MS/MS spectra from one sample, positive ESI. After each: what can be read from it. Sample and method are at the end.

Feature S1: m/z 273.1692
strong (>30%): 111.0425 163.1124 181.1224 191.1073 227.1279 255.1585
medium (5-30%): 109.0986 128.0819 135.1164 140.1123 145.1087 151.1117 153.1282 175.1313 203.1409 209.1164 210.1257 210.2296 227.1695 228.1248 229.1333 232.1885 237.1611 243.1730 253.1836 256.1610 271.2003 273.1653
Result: Ion formula probably C14H25O5+. (p = 0.56). tR 4.4 min.
Peak assignments: m/z 111.0425 C6H7O2+; m/z 135.1164 C10H15+; m/z 151.1117 C10H15O+; m/z 153.1282 C10H17O+; m/z 163.1124 C11H15O+; m/z 175.1313 C9H19O3+ (C5H6O2 lost); m/z 181.1224 C11H17O2+ (C3H8O3 lost); m/z 191.1073 C12H15O2+ (C2H10O3 lost); m/z 209.1164 C12H17O3+ (C2H8O2 lost); m/z 227.1279 C12H19O4+ (C2H6O lost); m/z 255.1585 C14H23O4+ (H2O lost)

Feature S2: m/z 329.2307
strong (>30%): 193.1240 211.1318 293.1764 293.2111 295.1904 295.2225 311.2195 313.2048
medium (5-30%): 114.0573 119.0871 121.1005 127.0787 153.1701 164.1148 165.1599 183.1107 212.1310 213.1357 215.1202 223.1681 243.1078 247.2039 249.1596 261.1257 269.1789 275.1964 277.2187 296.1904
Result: Ion formula probably C18H33O5+. Much of the strong signal is not assigned to this ion. tR 4.4 min.

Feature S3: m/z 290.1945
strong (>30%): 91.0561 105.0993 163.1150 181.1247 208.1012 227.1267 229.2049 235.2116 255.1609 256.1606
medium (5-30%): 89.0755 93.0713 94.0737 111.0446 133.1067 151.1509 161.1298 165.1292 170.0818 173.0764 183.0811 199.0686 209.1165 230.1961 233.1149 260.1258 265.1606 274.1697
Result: Tentative formulas, best first: C14H28NO5+ 0.10. Low-mass fragments fit 93.0713 C7H9+. tR 4.4 min.

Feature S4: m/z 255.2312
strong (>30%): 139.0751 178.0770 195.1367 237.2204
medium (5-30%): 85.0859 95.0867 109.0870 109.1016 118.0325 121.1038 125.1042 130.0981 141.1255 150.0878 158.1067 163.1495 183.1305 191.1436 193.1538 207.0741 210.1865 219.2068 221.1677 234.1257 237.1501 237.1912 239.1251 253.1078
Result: Ion formula probably C16H31O2+. Much of the strong signal is not assigned to this ion. tR 4.5 min.

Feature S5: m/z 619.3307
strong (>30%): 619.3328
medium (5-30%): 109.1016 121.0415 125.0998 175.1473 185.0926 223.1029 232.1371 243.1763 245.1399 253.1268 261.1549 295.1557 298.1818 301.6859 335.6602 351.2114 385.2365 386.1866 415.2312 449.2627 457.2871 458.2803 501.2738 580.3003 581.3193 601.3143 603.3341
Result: Ion formula probably C28H52NaO13+. Another ion of the same compound would help confirm this. (p = 0.69). tR 4.5 min.
Peak assignments: m/z 109.1016 C8H13+; m/z 243.1763 C17H23O+; m/z 245.1399 C12H21O5+; m/z 253.1268 C10H21O7+; m/z 295.1557 C16H23O5+; m/z 351.2114 C18H32NaO5+; m/z 501.2738 C25H41O10+; m/z 601.3143 C28H50NaO12+ (H2O lost); m/z 619.3328 precursor

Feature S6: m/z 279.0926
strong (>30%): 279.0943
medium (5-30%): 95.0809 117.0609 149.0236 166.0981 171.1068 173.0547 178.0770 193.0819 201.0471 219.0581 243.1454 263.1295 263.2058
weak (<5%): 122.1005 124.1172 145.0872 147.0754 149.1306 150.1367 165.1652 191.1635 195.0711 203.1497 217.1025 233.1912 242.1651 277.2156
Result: Composition C18H16OP+; not identified further. A better scan would help confirm this. tR 4.5 min.

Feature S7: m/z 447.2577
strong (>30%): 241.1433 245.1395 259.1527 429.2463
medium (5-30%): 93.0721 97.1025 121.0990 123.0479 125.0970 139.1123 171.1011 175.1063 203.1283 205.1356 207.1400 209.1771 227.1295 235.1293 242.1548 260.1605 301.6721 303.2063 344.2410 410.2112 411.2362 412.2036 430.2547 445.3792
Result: Ion formula probably C22H39O9+. tR 4.5 min.
Peak assignments: m/z 97.1025 C7H13+; m/z 125.0970 C8H13O+; m/z 139.1123 C9H15O+; m/z 171.1011 C9H15O3+; m/z 203.1283 C10H19O4+; m/z 207.1400 C13H19O2+; m/z 227.1295 C12H19O4+; m/z 241.1433 C13H21O4+; m/z 245.1395 C12H21O5+; m/z 259.1527 C13H23O5+; m/z 411.2362 C22H35O7+ (2 H2O lost); m/z 429.2463 C22H37O8+ (H2O lost)

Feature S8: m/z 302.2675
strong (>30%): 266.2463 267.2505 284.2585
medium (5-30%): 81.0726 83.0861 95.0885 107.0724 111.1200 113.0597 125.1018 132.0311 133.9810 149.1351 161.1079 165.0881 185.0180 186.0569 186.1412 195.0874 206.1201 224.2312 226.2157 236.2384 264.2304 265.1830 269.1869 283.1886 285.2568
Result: Ion formula probably C17H36NO3+. Much of the strong signal is not assigned to this ion. tR 4.5 min.

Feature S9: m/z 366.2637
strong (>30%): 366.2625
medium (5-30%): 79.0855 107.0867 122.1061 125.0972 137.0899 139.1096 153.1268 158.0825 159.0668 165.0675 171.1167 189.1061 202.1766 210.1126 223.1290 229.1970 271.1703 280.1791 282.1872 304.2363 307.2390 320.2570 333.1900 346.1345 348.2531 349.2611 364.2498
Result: Ion formula probably C21H36NO4+. tR 4.6 min.

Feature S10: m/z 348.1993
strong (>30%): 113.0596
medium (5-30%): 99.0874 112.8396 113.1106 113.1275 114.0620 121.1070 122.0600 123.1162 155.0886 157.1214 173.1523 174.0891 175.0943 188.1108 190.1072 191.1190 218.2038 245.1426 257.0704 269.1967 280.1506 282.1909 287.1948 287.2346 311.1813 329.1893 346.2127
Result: C16H30NO7+; most likely C16H26O7 as [M+NH4]+. No structure assigned. A better scan would help confirm this. (p = 0.77). tR 4.6 min.
Structure candidates for C16H26O7 [M+NH4]+, most likely first: Tetraethylene glycol dimethacrylate, C=C(C)C(=O)OCCOCCOCCOCCOC(=O)C(=C)C (37%); something else (63%)
Peak assignments: m/z 113.0596 C6H9O2+; m/z 123.1162 C9H15+; m/z 157.1214 C9H17O2+; m/z 173.1523 C10H21O2+; m/z 190.1072 C8H16NO4+; m/z 282.1909 C12H28NO6+ (C4H2O lost)

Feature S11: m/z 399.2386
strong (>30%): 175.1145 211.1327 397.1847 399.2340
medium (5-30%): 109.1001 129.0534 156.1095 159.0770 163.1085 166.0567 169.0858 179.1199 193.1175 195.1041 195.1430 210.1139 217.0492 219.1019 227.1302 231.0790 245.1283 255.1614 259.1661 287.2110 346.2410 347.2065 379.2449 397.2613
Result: Ion formula probably C21H35O7+. Another ion of the same compound would help confirm this. Much of the strong signal is not assigned to this ion. tR 4.6 min.

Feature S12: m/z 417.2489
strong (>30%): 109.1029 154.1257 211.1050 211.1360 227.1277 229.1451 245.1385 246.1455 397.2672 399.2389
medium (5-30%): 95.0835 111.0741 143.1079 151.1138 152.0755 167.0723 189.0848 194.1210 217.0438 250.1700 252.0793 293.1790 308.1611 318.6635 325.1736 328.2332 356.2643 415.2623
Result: Ion formula probably C21H37O8+. A better scan would help confirm this. Much of the strong signal is not assigned to this ion. tR 4.6 min.

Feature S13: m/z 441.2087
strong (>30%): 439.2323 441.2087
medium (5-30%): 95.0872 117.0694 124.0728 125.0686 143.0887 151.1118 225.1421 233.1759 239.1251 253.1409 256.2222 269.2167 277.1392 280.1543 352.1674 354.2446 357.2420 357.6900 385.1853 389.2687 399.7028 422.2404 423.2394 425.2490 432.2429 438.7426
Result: Low-mass fragments fit 95.0872 C7H11+. tR 4.6 min.

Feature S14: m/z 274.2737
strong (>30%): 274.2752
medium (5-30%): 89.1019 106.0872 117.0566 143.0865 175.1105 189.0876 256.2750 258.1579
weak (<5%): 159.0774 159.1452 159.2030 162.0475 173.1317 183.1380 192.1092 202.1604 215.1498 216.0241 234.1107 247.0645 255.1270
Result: Ion formula probably C16H36NO2+. A better scan would help confirm this. tR 4.7 min.

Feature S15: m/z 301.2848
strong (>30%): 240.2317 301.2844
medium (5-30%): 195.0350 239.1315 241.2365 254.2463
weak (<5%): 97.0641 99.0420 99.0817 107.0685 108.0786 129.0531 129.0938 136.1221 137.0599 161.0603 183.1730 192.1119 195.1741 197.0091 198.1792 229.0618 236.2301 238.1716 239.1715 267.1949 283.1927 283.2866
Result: C17H37N2O2+; most likely C17H36N2O2 as [M+H]+. No structure assigned. A better scan would help confirm this. (p = 0.90). tR 4.7 min.
Structure candidates for C17H36N2O2 [M+H]+, most likely first: lauramidopropyl dimethylamine oxide, CCCCCCCCCCCC(=O)NCCC[N+](C)(C)[O-] (45%); something else (55%)
Peak assignments: m/z 183.1730 C12H23O+; m/z 240.2317 C15H30NO+ (C2H7NO lost); m/z 254.2463 C16H32NO+ (CH5NO lost); m/z 301.2844 precursor

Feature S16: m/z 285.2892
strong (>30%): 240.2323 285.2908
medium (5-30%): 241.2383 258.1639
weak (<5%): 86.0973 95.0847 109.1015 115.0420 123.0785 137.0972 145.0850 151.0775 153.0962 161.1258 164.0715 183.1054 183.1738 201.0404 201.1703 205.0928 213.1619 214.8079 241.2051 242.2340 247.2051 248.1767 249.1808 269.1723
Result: C17H37N2O+; most likely C17H36N2O as [M+H]+. No structure assigned. (p = 0.80). tR 4.7 min.
Structure candidates for C17H36N2O [M+H]+, most likely first: N-[2-(dimethylamino)ethyl]tridecanamide, CCCCCCCCCCCCC(=O)NCCN(C)C (7%); N-[3-(Dimethylamino)propyl]dodecanamide, CCCCCCCCCCCC(=O)NCCCN(C)C (5%); N-[3-(ethylamino)propyl]dodecanamide, CCCCCCCCCCCC(=O)NCCCNCC (5%); something else (83%)
Peak assignments: m/z 86.0973 C5H12N+; m/z 95.0847 C7H11+; m/z 109.1015 C8H13+; m/z 137.0972 C9H13O+; m/z 183.1738 C12H23O+; m/z 240.2323 C15H30NO+ (C2H7N lost); m/z 285.2908 precursor

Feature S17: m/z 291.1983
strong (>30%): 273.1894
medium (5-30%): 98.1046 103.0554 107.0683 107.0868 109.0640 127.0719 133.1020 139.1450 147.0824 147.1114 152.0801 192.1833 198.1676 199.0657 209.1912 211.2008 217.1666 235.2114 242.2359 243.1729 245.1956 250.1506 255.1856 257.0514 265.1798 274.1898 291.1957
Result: Ion formula probably C18H27O3+. A better scan would help confirm this. tR 4.7 min.

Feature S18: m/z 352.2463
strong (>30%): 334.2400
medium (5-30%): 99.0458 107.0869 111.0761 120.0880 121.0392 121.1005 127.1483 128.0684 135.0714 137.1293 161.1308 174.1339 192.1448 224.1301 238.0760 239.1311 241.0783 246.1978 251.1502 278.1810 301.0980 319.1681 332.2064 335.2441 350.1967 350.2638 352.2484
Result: Ion formula probably C20H34NO4+. tR 4.8 min.

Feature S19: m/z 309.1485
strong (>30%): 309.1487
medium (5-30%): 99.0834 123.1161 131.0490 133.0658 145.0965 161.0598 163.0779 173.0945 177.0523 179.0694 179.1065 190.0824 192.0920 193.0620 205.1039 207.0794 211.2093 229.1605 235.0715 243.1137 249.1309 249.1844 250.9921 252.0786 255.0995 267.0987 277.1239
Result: Ion formula probably C20H21O3+. tR 4.8 min.

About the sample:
Organism: Homo sapiens
MS platform: maXis
Study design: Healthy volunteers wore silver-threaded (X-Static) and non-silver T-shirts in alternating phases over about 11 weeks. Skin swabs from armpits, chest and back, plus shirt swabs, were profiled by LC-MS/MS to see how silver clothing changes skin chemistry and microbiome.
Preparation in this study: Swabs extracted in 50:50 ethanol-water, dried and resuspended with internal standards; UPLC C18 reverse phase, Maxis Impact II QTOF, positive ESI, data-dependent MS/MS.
Material: skin swab, chest
Time: Week 11
Method: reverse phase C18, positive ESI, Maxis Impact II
Clinical group: healthy
Dataset: Lululemon clothes study
Tags: clothes, beauty
Accession: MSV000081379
